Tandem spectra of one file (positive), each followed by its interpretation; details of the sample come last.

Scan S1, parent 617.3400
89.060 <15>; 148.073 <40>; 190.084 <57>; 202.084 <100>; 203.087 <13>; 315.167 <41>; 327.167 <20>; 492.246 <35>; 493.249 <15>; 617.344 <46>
Fragments with one fitting formula: 89.060 C4H9O2+. Retention 3.2 min.

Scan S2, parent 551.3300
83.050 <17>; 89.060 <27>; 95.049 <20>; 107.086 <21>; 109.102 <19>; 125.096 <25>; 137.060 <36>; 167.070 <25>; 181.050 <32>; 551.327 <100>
Fragments with one fitting formula: 109.102 C8H13+, 107.086 C8H11+, 89.060 C4H9O2+, 83.050 C5H7O+. Commonly read as 89.060 (polyethylene glycol unit), though other structures fit. Retention 3.5 min.

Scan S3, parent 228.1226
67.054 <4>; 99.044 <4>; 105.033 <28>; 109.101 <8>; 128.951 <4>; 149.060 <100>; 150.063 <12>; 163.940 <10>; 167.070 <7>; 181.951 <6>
Fragments: 149.060 C9H9O2+, 105.033 C7H5O+. [M+NH4]+ of C11H14O4, probably 2-(2-Hydroxyethoxy)ethyl benzoate, O=C(OCCOCCO)c1ccccc1. Class: Benzene and substituted derivatives. Confidence 0.78. Retention 2.8 min.
Ranked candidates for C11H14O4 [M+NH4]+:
- 2-(2-Hydroxyethoxy)ethyl benzoate, O=C(OCCOCCO)c1ccccc1, p=0.78
- none of these, p=0.22

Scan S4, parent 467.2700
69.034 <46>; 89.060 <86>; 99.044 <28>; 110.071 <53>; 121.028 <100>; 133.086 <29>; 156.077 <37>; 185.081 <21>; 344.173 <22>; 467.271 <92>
Fragments with one fitting formula: 89.060 C4H9O2+. Commonly read as 89.060 (polyethylene glycol unit), though other structures fit. Retention 2.8 min.

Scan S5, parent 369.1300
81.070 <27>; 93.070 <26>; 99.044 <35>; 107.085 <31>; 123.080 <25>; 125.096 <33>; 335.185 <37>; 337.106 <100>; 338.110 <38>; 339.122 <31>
Losses from the precursor: CH2O to 339.122. Fragments: 339.122 C18H20NaO5+, 337.106 C18H18NaO5+, 107.085 C8H11+, 99.044 C5H7O2+, 93.070 C7H9+, 81.070 C6H9+. Ion formula probably C19H22NaO6+. Confidence 0.68. Retention 3.5 min.

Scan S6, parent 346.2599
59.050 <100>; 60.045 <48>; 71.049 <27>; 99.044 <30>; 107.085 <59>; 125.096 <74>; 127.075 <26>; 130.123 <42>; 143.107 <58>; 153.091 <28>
Ion formula probably C18H36NO5+. Confidence 0.80. Retention 2.9 min.

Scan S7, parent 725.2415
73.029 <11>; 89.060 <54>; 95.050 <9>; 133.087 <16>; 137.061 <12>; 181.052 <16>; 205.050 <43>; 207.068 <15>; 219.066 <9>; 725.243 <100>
Fragments with one fitting formula: 137.061 C8H9O2+, 95.050 C6H7O+, 89.060 C4H9O2+, 73.029 C3H5O2+. Commonly read as 89.060 (polyethylene glycol unit), though other structures fit. Retention 3.1 min.

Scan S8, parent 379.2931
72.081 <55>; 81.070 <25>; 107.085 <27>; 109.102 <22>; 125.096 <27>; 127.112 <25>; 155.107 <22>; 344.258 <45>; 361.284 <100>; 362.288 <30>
Losses from the precursor: H2O to 361.284, H2O + NH3 to 344.258. Ion formula probably C22H39N2O3+. This scan alone may not settle the call. Confidence 0.73. Retention 3.8 min.

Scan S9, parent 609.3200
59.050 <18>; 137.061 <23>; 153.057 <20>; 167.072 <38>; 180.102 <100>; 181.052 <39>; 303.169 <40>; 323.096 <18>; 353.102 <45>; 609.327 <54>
Fragments with one fitting formula: 59.050 C3H7O+. Retention 3.6 min.

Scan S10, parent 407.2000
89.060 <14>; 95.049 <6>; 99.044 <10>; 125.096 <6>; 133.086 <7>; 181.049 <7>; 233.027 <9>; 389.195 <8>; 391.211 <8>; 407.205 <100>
Fragments with one fitting formula: 89.060 C4H9O2+. Commonly read as 89.060 (polyethylene glycol unit), though other structures fit. Retention 2.8 min.

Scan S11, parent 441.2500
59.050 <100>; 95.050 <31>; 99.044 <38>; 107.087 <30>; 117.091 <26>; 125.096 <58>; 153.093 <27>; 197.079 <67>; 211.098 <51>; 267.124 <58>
Fragments with one fitting formula: 107.087 C8H11+, 95.050 C6H7O+, 59.050 C3H7O+. Retention 3.6 min.

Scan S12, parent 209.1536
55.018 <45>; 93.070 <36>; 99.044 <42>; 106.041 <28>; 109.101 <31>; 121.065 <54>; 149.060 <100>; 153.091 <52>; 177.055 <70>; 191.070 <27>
Losses from the precursor: C4H8 to 153.091. Fragment formulas: 153.091 C9H13O2+, 121.065 C8H9O+. Likely formula C13H20O2 ([M+H]+, ion C13H21O2+). Confidence 0.79. Retention 3.1 min.
Ranked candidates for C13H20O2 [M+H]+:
- CC(=O)C=CC12OC1(C)CCCC2(C)C, p=0.10
- hydroxy-beta-ionone, CC(=O)C=CC1=C(C)CC(O)CC1(C)C, p=0.06
- none of these, p=0.84

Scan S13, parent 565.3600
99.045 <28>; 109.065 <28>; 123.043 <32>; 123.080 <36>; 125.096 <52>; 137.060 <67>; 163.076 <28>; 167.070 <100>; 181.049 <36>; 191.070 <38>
Fragments with one fitting formula: 109.065 C7H9O+. Candidate ion formulas, none certain: C27H54N2O8P+ (score 0.09, explains 96%). Retention 3.7 min.

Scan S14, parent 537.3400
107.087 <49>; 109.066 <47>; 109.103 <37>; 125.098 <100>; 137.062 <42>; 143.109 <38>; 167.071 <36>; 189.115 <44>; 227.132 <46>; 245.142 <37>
No confident match or formula. Retention 3.5 min.

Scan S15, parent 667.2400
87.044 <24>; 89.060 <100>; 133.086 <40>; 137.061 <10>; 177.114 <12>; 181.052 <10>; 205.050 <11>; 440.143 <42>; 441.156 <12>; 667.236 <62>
Ion formula probably C33H40NaO13+. This scan alone may not settle the call. Confidence 0.72. Retention 3.4 min.
Ranked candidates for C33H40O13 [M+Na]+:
- COc1cc(C2OCC3C(c4cc(OC)c(OC(CO)C(O)c5ccc(OC)c(O)c5OC)c(OC)c4)OCC23)cc(OC)c1O, p=0.24
- COc1cc(C(O)C(CO)Oc2c(OC)cc(C3OCC4C(c5cc(OC)c(O)c(OC)c5)OCC34)cc2OC)cc(OC)c1O, p=0.13
- none of these, p=0.63

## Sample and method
Species: Homo sapiens
Acquired on: Q Exactive
Study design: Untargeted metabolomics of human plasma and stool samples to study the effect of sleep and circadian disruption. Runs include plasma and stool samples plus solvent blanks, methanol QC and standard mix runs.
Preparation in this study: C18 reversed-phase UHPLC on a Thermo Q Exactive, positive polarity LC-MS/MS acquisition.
Material: feces
Method: C18 RP-UHPLC, positive mode, Q Exactive
Title: ONR HumanStudy
Accession: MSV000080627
